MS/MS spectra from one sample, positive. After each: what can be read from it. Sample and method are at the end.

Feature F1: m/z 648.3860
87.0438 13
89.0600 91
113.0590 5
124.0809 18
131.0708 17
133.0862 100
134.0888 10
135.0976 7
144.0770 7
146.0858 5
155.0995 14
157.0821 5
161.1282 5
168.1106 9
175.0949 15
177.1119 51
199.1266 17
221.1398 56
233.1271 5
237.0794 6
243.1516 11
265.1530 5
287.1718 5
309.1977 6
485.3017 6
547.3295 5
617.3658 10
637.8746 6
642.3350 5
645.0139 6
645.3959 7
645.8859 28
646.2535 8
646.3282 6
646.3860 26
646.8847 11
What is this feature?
Fragments with one fitting formula: 144.0770 C5H10N3O2+, 133.0862 C6H13O3+, 131.0708 C6H11O3+, 89.0600 C4H9O2+, 87.0438 C4H7O2+. Commonly read as 133.0862 (polyethylene glycol unit), 89.0600 (polyethylene glycol unit), though other structures fit. No formula scored well. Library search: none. RT = 3.6 min

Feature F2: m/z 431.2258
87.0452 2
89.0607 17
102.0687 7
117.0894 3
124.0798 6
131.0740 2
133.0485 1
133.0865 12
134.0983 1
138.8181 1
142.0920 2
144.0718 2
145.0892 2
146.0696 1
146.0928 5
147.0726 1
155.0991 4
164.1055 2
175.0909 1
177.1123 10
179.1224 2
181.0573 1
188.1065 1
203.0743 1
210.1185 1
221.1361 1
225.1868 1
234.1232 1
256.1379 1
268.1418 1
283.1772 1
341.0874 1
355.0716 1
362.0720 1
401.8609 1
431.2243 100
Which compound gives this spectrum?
Ion C19H36NaO9+, likely [M+Na]+ of C19H36O9; structure open. This ion alone may not settle the call. RT = 3.6 min

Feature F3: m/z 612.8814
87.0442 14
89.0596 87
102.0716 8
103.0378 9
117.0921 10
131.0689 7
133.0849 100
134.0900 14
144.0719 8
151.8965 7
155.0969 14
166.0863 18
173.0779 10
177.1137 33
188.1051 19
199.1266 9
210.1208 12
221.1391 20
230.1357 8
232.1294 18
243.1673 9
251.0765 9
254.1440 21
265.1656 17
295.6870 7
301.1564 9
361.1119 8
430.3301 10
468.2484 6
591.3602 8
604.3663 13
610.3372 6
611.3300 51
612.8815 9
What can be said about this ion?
Fragments with one fitting formula: 89.0596 C4H9O2+, 87.0442 C4H7O2+. Commonly read as 89.0596 (polyethylene glycol unit), though other structures fit. No formula scored well. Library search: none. RT = 3.6 min

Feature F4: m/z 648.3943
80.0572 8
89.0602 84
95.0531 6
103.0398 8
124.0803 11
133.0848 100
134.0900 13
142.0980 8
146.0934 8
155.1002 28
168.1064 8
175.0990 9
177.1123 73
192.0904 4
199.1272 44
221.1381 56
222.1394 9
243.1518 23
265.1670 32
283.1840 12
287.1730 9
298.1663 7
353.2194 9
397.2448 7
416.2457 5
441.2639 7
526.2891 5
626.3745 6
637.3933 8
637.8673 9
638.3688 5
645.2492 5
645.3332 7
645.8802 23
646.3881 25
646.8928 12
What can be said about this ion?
Tentative composition C32H58NO12+. This scan alone may not settle the call. RT = 3.6 min

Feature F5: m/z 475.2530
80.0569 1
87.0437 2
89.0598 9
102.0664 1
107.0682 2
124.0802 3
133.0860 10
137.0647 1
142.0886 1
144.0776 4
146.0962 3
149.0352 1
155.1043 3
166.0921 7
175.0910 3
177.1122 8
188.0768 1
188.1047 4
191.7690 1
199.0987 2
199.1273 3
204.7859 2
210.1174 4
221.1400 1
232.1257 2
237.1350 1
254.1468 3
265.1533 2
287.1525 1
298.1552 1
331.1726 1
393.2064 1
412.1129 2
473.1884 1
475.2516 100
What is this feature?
Tentative composition C21H40NaO10+. This ion alone may not settle the call. RT = 3.7 min

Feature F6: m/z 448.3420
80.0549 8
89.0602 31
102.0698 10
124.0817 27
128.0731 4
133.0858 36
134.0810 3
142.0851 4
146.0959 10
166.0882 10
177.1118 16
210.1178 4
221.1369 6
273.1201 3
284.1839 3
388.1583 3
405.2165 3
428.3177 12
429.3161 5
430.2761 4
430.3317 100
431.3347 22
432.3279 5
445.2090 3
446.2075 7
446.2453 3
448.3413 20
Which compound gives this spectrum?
Losses from the precursor: H2O to 430.3317. The ion is C27H46NO4+. This scan alone may not settle the call. RT = 3.7 min

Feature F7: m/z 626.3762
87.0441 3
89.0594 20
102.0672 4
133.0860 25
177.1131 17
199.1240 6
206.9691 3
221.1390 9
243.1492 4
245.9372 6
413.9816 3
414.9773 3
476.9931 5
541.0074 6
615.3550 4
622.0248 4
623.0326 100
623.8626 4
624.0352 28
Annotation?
Fragments with one fitting formula: 133.0860 C6H13O3+, 89.0594 C4H9O2+. Commonly read as 133.0860 (polyethylene glycol unit), 89.0594 (polyethylene glycol unit), though other structures fit. No formula scored well. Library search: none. RT = 3.6 min

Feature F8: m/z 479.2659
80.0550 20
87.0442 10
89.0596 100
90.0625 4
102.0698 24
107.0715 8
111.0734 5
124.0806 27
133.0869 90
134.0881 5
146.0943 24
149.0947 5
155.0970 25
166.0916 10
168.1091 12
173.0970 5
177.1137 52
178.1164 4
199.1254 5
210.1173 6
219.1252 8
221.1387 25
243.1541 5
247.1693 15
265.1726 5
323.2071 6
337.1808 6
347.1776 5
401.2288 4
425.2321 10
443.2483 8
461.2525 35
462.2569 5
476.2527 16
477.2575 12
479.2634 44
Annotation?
Ion C26H39O8+, likely [M+H]+ of C26H38O8; structure open. This scan alone may not settle the call. RT = 3.7 min

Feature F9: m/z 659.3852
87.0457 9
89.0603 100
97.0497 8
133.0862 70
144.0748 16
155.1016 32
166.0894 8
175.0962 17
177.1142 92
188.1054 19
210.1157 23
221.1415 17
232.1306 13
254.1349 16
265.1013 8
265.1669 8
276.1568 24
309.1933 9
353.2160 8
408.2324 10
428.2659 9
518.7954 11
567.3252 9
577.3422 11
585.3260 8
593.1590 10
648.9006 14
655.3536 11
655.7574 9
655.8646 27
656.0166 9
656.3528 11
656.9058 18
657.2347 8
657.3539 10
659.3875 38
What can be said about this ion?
Tentative composition C30H59O15+. This ion alone may not settle the call. RT = 3.7 min

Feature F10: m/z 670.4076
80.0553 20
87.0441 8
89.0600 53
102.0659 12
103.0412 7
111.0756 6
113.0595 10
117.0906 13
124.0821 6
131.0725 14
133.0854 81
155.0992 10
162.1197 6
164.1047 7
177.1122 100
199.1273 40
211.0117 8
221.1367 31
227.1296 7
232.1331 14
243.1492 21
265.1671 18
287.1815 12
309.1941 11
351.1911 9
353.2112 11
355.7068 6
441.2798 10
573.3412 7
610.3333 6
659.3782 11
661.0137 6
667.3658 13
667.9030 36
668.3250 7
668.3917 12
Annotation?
Fragments with one fitting formula: 102.0659 C3H8N3O+, 89.0600 C4H9O2+, 87.0441 C4H7O2+. Commonly read as 89.0600 (polyethylene glycol unit), though other structures fit. No formula scored well. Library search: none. RT = 3.7 min

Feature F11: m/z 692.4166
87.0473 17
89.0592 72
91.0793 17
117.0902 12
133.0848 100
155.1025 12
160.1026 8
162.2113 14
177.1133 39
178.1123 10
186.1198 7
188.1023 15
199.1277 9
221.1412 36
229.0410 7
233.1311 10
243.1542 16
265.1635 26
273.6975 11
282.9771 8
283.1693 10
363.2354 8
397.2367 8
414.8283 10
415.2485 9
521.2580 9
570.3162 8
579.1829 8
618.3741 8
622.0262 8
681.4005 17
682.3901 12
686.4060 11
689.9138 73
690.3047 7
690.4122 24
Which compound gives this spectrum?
Tentative composition C42H54N5O4+. This scan alone may not settle the call. RT = 3.7 min

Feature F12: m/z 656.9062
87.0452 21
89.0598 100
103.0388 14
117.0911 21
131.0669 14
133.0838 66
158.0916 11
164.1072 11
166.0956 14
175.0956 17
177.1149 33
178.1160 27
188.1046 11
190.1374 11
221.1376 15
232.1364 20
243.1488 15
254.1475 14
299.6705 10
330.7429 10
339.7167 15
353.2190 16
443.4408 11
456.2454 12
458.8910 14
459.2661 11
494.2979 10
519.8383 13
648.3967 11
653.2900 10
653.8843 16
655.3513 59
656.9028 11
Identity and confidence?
Fragments with one fitting formula: 164.1072 C10H14NO+, 117.0911 C6H13O2+, 103.0388 C4H7O3+, 89.0598 C4H9O2+. Commonly read as 89.0598 (polyethylene glycol unit), though other structures fit. No formula scored well. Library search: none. RT = 3.7 min

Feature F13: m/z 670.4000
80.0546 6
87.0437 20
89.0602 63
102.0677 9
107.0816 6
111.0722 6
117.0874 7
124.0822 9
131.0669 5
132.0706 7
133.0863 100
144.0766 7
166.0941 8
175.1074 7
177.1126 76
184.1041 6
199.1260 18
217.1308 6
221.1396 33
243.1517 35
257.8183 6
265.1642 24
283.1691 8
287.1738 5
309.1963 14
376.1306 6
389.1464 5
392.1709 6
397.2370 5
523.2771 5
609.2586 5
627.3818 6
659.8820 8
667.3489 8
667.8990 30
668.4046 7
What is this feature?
Tentative composition C31H60NO14+. This scan alone may not settle the call. RT = 3.7 min

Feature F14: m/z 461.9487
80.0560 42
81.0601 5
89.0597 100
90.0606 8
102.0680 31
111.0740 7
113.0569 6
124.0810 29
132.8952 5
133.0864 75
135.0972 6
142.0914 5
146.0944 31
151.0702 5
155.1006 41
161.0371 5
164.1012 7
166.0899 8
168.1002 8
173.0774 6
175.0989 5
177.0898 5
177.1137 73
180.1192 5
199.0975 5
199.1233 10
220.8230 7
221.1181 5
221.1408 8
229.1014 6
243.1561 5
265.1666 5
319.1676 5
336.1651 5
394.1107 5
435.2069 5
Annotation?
Fragments with one fitting formula: 133.0864 C6H13O3+, 89.0597 C4H9O2+. Commonly read as 133.0864 (polyethylene glycol unit), 89.0597 (polyethylene glycol unit), though other structures fit. No formula scored well. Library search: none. RT = 3.7 min

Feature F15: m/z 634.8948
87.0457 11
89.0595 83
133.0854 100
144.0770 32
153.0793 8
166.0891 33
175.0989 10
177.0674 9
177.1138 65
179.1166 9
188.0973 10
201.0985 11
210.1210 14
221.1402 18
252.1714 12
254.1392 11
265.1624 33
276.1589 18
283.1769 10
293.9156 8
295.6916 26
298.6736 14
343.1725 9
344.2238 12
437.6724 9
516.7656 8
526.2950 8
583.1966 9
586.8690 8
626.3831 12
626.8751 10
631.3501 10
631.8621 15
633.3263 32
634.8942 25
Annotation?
Fragments with one fitting formula: 144.0770 C5H10N3O2+, 89.0595 C4H9O2+. Commonly read as 89.0595 (polyethylene glycol unit), though other structures fit. No formula scored well. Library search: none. RT = 3.6 min

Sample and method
Organism: Homo sapiens
MS platform: maXis
Study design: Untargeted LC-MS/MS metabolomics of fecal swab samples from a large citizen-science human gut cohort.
Material: feces
Extract: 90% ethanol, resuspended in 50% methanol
Project: AmericanGut3K dataset
